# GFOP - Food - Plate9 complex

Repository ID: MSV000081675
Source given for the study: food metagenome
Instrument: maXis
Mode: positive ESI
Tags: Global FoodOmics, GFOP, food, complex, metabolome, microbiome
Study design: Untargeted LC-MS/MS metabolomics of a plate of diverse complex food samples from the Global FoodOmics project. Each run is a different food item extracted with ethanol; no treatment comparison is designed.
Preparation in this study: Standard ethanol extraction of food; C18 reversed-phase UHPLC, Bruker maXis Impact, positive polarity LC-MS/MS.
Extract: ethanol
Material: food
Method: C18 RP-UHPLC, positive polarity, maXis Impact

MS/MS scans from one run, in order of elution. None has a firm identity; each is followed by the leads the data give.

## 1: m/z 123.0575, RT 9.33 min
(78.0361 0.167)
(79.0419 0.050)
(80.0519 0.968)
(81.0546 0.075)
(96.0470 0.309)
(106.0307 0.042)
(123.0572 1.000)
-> Losses from the precursor: HCN to 96.0470, HNCO to 80.0519, CH3NO to 78.0361.

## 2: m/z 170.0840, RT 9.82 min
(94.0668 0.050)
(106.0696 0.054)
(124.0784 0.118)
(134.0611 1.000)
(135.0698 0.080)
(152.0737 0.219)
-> Losses from the precursor: H2O to 152.0737, CH2O2 to 124.0784. Small ions: 94.0668 C6H8N+.

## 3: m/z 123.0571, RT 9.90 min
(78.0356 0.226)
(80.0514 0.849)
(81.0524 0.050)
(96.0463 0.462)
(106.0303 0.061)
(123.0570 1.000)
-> Losses from the precursor: HCN to 96.0463, HNCO to 80.0514, CH3NO to 78.0356.

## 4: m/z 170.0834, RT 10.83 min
(106.0696 0.046)
(123.0660 0.063)
(124.0770 0.113) [C7H10NO+ loss of CH2O2]
(134.0613 1.000) [C8H8NO+ loss of 2 H2O]
(135.0675 0.060)
(152.0718 0.110) [C8H10NO2+ loss of H2O]
(153.0667 0.044)
-> [M+H]+ of C8H11NO3; probably pyridoxine, Cc1ncc(CO)c(CO)c1O or a near isomer. Class: Pyridines and derivatives.
Ranked candidates for C8H11NO3 [M+H]+: pyridoxine, Cc1ncc(CO)c(CO)c1O (0.46); not listed (0.54)

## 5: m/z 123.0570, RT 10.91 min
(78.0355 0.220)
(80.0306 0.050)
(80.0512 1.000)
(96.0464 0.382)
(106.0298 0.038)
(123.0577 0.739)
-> Losses from the precursor: HCN to 96.0464, HNCO to 80.0512, CH3NO to 78.0355. Small ions: 78.0355 C5H4N+.

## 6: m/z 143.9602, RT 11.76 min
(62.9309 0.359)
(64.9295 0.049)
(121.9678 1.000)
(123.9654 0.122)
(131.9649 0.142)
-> Likely inorganic or metal-containing ion.

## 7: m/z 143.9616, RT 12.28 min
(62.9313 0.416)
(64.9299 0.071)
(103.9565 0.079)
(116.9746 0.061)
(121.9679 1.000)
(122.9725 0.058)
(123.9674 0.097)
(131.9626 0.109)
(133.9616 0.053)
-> Likely inorganic or metal-containing ion.

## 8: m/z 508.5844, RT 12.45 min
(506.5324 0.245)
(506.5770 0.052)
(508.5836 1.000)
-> Likely inorganic or metal-containing ion. A better scan would help confirm this.

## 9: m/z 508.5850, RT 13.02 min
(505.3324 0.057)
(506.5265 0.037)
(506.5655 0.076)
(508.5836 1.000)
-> Tentative composition C35H74N+.

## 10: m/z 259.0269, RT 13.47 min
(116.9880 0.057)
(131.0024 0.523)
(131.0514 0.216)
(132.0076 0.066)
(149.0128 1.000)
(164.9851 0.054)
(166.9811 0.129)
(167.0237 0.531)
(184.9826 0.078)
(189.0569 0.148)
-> Likely metal adduct ion.
